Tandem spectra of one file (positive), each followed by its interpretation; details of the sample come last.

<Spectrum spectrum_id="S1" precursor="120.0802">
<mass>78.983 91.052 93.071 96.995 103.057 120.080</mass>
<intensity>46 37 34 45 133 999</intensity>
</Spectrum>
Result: Ion formula probably C8H10N+. This scan alone may not settle the call. Eluted at 0.7 min.

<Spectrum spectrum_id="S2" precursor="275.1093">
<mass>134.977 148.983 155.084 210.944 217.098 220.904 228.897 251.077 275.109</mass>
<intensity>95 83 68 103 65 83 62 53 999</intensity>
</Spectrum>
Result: Ion formula probably C10H20NaO7+. This ion alone may not settle the call. Eluted at 1.7 min.

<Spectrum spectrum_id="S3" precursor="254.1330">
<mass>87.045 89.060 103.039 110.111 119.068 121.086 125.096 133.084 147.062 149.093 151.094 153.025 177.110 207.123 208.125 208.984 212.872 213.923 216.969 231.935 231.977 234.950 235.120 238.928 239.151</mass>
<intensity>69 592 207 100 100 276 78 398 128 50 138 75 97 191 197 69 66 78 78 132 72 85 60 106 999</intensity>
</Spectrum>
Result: Probably not a sample metabolite as such: magnesium adduct ion, MgC8H21N3O3Na+. Eluted at 1.8 min.

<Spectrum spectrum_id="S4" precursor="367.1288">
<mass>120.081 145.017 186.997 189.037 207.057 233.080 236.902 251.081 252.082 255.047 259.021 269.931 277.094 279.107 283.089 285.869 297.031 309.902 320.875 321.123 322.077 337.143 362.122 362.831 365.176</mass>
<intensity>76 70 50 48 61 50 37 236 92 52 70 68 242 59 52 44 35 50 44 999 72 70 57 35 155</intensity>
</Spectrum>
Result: Likely formula C20H18N2O5 ([M+H]+, ion C20H19N2O5+). Eluted at 2.1 min.
Peak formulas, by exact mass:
321.123 C19H17N2O3+
277.094 C14H15NO5+•
252.082 C19H10N+
251.081 C15H11N2O2+
233.080 C13H13O4+
120.081 C8H10N+

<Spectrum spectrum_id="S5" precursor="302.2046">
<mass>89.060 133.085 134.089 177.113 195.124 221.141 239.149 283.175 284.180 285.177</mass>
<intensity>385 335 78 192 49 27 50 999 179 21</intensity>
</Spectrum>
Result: Probably not a sample metabolite as such: magnesium adduct ion, MgC16H31O2Na+. Eluted at 2.2 min.

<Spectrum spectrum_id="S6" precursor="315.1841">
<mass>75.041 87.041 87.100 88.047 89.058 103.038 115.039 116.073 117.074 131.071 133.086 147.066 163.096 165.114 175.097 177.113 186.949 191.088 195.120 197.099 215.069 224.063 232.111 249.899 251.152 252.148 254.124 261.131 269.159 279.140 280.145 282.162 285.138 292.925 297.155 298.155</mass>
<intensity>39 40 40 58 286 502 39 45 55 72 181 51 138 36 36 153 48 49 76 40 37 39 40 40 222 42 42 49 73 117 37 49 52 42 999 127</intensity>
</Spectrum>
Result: Probably not a sample metabolite as such: magnesium adduct ion, MgC15H31O3S+. Eluted at 2.2 min.

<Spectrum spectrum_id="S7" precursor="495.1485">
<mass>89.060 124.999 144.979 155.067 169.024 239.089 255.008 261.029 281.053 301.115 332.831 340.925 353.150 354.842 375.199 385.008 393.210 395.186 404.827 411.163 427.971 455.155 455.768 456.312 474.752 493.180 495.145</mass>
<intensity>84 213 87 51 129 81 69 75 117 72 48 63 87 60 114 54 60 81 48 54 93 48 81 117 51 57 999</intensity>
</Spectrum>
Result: Ion formula probably C19H28KN4O9+. This ion alone may not settle the call. Eluted at 2.3 min.
Peak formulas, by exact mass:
495.145 C19H28KN4O9+ (precursor)
411.163 C16H28KN4O6+
353.150 C18H24KN3O2+•
281.053 C10H14KN2O5+
239.089 C8H16KN4O2+
169.024 C6H5N2O4+
124.999 C4HN2O3+
89.060 C4H9O2+

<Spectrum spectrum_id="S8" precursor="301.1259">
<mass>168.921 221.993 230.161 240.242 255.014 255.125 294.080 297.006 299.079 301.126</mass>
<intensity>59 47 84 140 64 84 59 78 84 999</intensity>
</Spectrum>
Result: Ion formula probably C12H22NaO7+. This ion alone may not settle the call. Eluted at 2.4 min.

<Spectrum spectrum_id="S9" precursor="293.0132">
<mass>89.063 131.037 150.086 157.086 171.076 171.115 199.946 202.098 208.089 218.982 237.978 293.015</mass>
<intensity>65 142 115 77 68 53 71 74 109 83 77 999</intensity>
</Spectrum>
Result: Ion formula C9H10N4NaO2S2+; adduct and structure open. This ion alone may not settle the call. Eluted at 2.5 min.

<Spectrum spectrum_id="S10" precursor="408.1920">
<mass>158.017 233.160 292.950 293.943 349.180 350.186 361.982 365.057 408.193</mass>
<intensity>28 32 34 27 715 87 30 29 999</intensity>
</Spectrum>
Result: Tentative formulas, best first: C23H26N3O4+ (60% of fragment height). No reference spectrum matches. Eluted at 2.5 min.

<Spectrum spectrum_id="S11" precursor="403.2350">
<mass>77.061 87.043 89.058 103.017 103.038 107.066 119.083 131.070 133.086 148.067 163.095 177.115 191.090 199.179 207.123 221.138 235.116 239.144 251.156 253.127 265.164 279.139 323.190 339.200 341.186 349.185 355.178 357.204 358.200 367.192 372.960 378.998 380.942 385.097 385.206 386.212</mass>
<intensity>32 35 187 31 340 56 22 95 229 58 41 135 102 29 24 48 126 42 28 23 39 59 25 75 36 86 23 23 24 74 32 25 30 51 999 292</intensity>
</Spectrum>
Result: Probably not a sample metabolite as such: magnesium adduct ion, MgC14H36N4O6Na+. Eluted at 2.5 min.

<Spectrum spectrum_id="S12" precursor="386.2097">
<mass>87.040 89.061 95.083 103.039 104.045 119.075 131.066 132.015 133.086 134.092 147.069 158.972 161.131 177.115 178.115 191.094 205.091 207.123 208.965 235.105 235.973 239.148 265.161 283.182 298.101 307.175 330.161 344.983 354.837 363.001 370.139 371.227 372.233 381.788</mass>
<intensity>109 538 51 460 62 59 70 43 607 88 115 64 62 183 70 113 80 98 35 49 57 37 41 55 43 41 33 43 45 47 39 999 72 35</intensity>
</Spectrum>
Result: Probably not a sample metabolite as such: magnesium adduct ion, MgC13H34N2O9+. Eluted at 2.5 min.

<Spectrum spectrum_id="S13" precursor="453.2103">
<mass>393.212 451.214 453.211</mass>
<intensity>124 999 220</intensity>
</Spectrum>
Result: Ion formula C18H38KO10+; adduct and structure open. This ion alone may not settle the call. Some main peaks are unassigned, so the spectrum may be mixed. Eluted at 2.6 min.

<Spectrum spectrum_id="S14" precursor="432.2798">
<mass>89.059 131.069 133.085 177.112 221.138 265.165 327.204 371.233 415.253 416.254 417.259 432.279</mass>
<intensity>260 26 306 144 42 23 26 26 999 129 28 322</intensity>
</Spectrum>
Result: Likely Nonaethylene glycol, OCCOCCOCCOCCOCCOCCOCCOCCOCCO (C18H38O10, [M+NH4]+). Eluted at 2.6 min.
Peak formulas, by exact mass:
432.279 C18H42NO10+ (precursor)
415.253 C18H39O10+
221.138 C10H21O5+ (*CCOCCOCCOCCOCCO)
133.085 C6H13O3+ (*CCOCCOCCO)
89.059 C4H9O2+ (*CCOCCO)
Possible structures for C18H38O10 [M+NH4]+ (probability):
Nonaethylene glycol, OCCOCCOCCOCCOCCOCCOCCOCCOCCO: 87%
none of these: 13%

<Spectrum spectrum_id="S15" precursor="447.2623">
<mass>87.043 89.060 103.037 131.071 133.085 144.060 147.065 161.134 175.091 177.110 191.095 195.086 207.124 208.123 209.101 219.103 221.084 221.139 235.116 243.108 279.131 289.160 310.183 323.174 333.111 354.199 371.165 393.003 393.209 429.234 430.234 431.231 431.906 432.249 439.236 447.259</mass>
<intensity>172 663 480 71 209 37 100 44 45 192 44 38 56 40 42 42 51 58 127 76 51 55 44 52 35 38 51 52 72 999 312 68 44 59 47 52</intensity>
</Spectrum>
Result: Fragments with one fitting formula: 131.071 C6H11O3+, 89.060 C4H9O2+, 87.043 C4H7O2+. Commonly read as 89.060 (polyethylene glycol unit), though other structures fit. Formula: undetermined. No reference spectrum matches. Eluted at 2.6 min.

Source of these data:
Organism or sample type: Homo sapiens
MS platform: maXis
Study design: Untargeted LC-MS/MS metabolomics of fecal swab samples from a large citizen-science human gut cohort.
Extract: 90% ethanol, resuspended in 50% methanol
Clinical group: healthy
Material: feces
Study: AmericanGut3K dataset
